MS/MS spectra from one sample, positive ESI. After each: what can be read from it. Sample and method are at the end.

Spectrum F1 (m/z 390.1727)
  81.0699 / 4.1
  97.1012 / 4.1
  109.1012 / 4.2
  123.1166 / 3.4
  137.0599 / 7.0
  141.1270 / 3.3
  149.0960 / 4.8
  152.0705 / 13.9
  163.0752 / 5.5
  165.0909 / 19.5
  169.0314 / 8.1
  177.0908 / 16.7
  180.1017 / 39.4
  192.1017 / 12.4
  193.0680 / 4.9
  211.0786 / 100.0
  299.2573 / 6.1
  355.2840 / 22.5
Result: Tentative composition C21H28NO4S+. Estimated probability 0.65. RT 5.4 min.
Annotated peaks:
  81.0699: C6H9+
  97.1012: C7H13+
  109.1012: C8H13+
  137.0599: C8H9O2+
  149.0960: C10H13O+
  152.0705: C8H10NO2+
  163.0752: C10H11O2+
  165.0909: C10H13O2+
  169.0314: C8H9O2S+
  177.0908: C11H13O2+
  180.1017: C10H14NO2+
  192.1017: C11H14NO2+ (C10H14O2S lost)
  193.0680: C11H13OS+ (C10H15NO3 lost)
  211.0786: C11H15O2S+ (C10H13NO2 lost)

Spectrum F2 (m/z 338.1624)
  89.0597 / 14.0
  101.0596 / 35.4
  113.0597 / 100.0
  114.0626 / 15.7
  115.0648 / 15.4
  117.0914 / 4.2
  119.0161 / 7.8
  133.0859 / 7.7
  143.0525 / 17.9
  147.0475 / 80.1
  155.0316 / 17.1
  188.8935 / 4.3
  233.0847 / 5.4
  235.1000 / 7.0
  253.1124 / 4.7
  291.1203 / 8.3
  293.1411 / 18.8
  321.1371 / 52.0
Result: Ion C14H28NO6S+, likely [M+NH4]+ of C14H24O6S; structure open. Estimated probability 0.80. RT 3.7 min.
Annotated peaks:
  89.0597: C4H9O2+
  101.0596: C5H9O2+
  113.0597: C6H9O2+
  117.0914: C6H13O2+
  119.0161: C4H7O2S+
  133.0859: C6H13O3+
  143.0525: C7H11OS+ (C7H17NO5 lost)
  147.0475: C6H11O2S+ (C8H17NO4 lost)
  233.0847: C10H17O4S+ (C4H11NO2 lost)
  235.1000: C10H19O4S+ (C4H9NO2 lost)
  293.1411: C13H25O5S+ (CH3NO lost)
  321.1371: C14H25O6S+ (NH3 lost)

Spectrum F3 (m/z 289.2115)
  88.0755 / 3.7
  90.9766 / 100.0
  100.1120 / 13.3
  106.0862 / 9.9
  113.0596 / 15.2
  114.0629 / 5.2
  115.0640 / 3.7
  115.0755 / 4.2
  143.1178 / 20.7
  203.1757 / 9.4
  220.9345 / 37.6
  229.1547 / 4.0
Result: Ion formula C14H29N2O4+; adduct and structure open. This scan alone may not settle the call. Much of the strong signal is not assigned to this ion. RT 4.0 min.

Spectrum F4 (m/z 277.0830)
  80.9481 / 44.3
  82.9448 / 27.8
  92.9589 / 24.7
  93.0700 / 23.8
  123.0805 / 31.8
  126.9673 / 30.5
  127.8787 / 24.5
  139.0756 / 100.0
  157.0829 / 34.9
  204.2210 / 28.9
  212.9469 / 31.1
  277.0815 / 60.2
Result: Low-mass fragments fit 123.0805 C8H11O+, 93.0700 C7H9+. RT 3.5 min.

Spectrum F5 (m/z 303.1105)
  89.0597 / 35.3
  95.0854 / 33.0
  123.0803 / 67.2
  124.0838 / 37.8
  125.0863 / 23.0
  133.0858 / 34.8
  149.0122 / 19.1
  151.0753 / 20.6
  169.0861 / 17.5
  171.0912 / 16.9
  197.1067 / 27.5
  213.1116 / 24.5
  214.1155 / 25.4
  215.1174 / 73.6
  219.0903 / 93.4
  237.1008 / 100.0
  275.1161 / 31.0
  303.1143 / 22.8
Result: Reads as metal adduct ion. This scan alone may not settle the call. Estimated probability 0.66. RT 3.6 min.

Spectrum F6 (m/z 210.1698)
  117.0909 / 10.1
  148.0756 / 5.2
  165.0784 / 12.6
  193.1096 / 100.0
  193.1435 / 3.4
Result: Tentative composition C9H24NO4+. This ion alone may not settle the call. Much of the strong signal is not assigned to this ion. RT 1.8 min.

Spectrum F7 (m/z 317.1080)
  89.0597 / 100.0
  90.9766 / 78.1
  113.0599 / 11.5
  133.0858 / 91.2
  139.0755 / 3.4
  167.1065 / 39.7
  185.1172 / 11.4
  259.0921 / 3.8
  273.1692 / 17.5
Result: Low-mass fragments fit 113.0599 C6H9O2+, 89.0597 C4H9O2+. Commonly read as 89.0597 (polyethylene glycol unit), though other structures fit. RT 3.2 min.

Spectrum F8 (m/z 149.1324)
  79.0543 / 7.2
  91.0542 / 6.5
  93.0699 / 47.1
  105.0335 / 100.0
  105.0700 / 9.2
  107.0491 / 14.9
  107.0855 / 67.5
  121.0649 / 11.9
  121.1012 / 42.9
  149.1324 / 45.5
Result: Ion formula C11H17+; adduct and structure open. Estimated probability 1.00. RT 3.0 min.
Annotated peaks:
  79.0543: C6H7+ (C5H10 lost)
  91.0542: C7H7+ (C4H10 lost)
  93.0699: C7H9+ (C4H8 lost)
  105.0700: C8H9+ (C3H8 lost)
  107.0855: C8H11+ (C3H6 lost)
  121.1012: C9H13+ (C2H4 lost)
  149.1324: C11H17+ (precursor)

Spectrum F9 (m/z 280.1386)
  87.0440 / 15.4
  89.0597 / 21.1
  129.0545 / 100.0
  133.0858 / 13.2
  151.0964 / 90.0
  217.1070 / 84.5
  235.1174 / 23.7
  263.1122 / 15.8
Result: Tentative composition C11H22NO7+. Estimated probability 0.88. RT 1.4 min.
Annotated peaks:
  87.0440: C4H7O2+ (C7H15NO5 lost)
  89.0597: C4H9O2+ (C7H13NO5 lost)
  129.0545: C6H9O3+ (C5H13NO4 lost)
  133.0858: C6H13O3+ (C5H9NO4 lost)
  151.0964: C6H15O4+ (C5H7NO3 lost)
  217.1070: C10H17O5+ (CH5NO2 lost)
  235.1174: C10H19O6+ (CH3NO lost)
  263.1122: C11H19O7+ (NH3 lost)

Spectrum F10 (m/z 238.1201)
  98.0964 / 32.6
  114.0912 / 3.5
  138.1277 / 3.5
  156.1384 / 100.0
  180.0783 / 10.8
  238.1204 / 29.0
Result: Tentative composition C11H21KNO2+. This ion alone may not settle the call. Estimated probability 0.62. RT 2.7 min.
Annotated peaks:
  98.0964: C6H12N+ (C5H9KO2 lost)
  156.1384: C9H18NO+ (C2H3KO lost)
  180.0783: C8H15KNO+ (C3H6O lost)
  238.1204: C11H21KNO2+ (precursor)

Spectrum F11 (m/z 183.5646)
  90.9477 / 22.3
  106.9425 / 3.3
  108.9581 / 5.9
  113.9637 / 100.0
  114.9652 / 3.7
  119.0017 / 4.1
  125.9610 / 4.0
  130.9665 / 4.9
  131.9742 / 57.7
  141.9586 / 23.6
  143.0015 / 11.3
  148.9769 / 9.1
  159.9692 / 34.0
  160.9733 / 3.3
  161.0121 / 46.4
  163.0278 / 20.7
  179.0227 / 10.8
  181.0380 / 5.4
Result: Reads as inorganic or metal-containing ion. Estimated probability 0.80. RT 3.9 min.

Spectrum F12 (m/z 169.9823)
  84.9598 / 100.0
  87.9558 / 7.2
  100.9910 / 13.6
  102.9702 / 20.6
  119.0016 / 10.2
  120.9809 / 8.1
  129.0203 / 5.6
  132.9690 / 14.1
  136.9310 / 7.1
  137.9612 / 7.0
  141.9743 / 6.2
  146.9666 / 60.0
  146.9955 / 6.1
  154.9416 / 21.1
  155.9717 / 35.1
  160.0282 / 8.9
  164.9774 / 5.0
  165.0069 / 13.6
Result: Reads as inorganic or metal-containing ion. Estimated probability 0.80. RT 0.3 min.

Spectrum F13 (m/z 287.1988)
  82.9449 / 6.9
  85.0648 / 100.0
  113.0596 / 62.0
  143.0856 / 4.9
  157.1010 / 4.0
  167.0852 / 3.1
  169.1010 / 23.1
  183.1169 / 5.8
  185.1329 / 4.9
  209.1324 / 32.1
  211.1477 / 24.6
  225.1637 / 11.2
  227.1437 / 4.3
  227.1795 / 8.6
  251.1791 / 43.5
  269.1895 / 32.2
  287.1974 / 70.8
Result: Losses from the precursor: H2O to 269.1895. Candidate ion formulas, none certain: C19H27O2+ (score 0.88, explains 90%). Under C19H27O2+: peaks explained: 269.1895 C19H25O+, 251.1791 C19H23+, 227.1795 C17H23+, 227.1437 C16H19O+, 225.1637 C17H21+, 211.1477 C16H19+, 209.1324 C16H17+, 185.1329 C14H17+, 183.1169 C14H15+, 169.1010 C13H13+, 157.1010 C12H13+, 143.0856 C11H11+, 113.0596 C6H9O2+, 85.0648 C5H9O+. RT 5.0 min.

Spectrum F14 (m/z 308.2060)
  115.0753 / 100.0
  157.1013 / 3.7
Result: Ion C14H30NO6+, likely [M+NH4]+ of C14H26O6; structure open. This scan alone may not settle the call. Estimated probability 0.85. RT 4.1 min.
Annotated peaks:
  115.0753: C6H11O2+ (C8H19NO4 lost)

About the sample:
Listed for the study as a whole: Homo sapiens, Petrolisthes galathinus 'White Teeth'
MS platform: Q Exactive
Method: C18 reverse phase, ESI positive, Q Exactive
Extract: methanol-water (1:1)
Study: phase2 1000 teeth
